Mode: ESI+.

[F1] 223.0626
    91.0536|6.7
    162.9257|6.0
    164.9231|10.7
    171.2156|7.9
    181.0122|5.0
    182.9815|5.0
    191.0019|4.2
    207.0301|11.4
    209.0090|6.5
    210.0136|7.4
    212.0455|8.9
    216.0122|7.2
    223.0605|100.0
Reads as siloxane background ion. This scan alone may not settle the call. Retention time: 217 s.

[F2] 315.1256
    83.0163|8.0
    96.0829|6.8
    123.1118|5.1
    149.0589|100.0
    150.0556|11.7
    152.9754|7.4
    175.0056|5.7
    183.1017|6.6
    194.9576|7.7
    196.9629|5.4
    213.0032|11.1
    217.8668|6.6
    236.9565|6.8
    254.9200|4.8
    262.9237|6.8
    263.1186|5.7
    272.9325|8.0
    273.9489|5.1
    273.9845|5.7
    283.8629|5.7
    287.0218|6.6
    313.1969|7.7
[M+H]+ of C18H18O5, probably Diethylene glycol dibenzoate, O=C(OCCOCCOC(=O)c1ccccc1)c1ccccc1. This scan alone may not settle the call. Retention time: 226 s.
Possible structures for C18H18O5 [M+H]+ (probability): Diethylene glycol dibenzoate, O=C(OCCOCCOC(=O)c1ccccc1)c1ccccc1 0.77; other 0.23
Peak assignments: 149.0589 = C9H9O2+ (piece *CCOC(=O)c1ccccc1); 183.1017 = C10H15O3+ (loss of C8H4O2)

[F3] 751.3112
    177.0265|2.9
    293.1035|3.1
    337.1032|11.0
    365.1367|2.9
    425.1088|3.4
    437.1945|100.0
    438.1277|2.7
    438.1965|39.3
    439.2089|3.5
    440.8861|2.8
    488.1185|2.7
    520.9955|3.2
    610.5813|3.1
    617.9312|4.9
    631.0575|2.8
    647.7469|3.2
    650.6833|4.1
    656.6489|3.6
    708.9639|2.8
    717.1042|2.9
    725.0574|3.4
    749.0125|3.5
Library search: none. Tentative formulas, best first: C44H47O11+ (score 0.18, explains 53%). Retention time: 241 s.

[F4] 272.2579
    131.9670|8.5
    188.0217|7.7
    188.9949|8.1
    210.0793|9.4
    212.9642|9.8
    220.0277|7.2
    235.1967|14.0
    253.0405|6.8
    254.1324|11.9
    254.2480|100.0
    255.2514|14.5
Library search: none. Tentative formulas, best first: C16H34NO2+ (score 0.54, explains 24%). If right, neutral C16H33NO2, [M+H]+. Precursor loses H2O to 254.2480. Retention time: 230 s.

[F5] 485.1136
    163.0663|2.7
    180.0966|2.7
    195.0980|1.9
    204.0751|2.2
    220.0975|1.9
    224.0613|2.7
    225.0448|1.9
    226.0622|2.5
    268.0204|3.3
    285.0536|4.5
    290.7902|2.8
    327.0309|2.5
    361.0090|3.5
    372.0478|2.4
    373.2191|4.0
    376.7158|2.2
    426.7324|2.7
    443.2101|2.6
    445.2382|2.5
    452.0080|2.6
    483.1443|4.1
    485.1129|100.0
Best ion formula, uncertain: C23H21F3N2NaO3S+. Another ion of the same compound would help confirm this. Retention time: 305 s.

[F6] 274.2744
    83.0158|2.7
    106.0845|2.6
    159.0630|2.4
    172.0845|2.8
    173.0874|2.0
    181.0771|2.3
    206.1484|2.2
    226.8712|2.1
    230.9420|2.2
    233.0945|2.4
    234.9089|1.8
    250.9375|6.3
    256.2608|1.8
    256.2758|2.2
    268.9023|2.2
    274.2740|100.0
Best ion formula, uncertain: C16H36NO2+. Retention time: 224 s.

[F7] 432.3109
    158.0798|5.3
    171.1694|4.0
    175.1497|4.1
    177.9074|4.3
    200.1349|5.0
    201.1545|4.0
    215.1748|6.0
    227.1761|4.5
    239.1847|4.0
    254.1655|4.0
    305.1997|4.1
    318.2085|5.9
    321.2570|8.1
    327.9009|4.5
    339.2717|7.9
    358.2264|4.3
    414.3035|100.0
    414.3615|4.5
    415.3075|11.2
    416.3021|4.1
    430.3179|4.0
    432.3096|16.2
The ion is C26H42NO4+. Retention time: 214 s.

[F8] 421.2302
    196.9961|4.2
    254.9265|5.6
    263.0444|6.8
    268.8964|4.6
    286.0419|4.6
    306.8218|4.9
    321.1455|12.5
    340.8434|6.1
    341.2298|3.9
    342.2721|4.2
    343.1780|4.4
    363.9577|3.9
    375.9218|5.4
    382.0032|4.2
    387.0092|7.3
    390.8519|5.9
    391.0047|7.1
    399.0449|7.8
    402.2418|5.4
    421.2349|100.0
The ion is C18H39NaO7P+. This scan alone may not settle the call. Retention time: 276 s.

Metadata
Organism: Homo sapiens
Mass spectrometer: maXis
Clinical group: healthy
Material: urine
Project: DrugMetabolism
Tags: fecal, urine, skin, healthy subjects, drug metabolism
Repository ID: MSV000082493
